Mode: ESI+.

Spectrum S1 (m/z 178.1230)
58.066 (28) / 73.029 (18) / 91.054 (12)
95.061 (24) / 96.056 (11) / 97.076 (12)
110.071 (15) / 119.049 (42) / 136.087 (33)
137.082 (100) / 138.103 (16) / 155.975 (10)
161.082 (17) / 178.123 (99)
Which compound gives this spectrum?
Ion formula C11H16NO+; adduct and structure open. Elutes at 7.0 min.

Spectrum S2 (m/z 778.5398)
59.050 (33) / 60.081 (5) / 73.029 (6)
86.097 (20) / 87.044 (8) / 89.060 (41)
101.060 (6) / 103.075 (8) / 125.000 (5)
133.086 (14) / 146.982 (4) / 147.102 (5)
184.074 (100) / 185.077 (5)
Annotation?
Likely formula C44H76NO8P ([M+H]+, ion C44H77NO8P+). Confidence 0.83. Elutes at 7.0 min.
Annotated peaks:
184.074: C5H15NO4P+
147.102: C7H15O3+
125.000: C2H6O4P+
103.075: C5H11O2+
101.060: C5H9O2+
87.044: C4H7O2+
86.097: C5H12N+
73.029: C3H5O2+
60.081: C3H10N+
59.050: C3H7O+

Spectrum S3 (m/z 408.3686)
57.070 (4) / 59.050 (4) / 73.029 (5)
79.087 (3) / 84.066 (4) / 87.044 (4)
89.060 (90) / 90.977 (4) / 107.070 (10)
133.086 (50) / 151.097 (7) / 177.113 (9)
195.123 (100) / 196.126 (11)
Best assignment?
Tentatively 2-[2-[2-(2-tetradecoxyethoxy)ethoxy]ethoxy]ethanol, CCCCCCCCCCCCCCOCCOCCOCCOCCO or a related isomer (C22H46O5, [M+NH4]+). Confidence 0.63. Elutes at 7.0 min.
Structure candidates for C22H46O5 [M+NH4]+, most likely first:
2-[2-[2-(2-tetradecoxyethoxy)ethoxy]ethoxy]ethanol, CCCCCCCCCCCCCCOCCOCCOCCOCCO 63%
other 37%
Annotated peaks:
195.123: C8H19O5+
151.097: C6H15O4+
107.070: C4H11O3+
73.029: C3H5O2+
57.070: C4H9+

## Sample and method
Organism: Mus musculus
Mass spectrometer: Q Exactive
Run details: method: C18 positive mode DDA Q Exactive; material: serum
Title: Maternal Infant Mouse Antibiotics
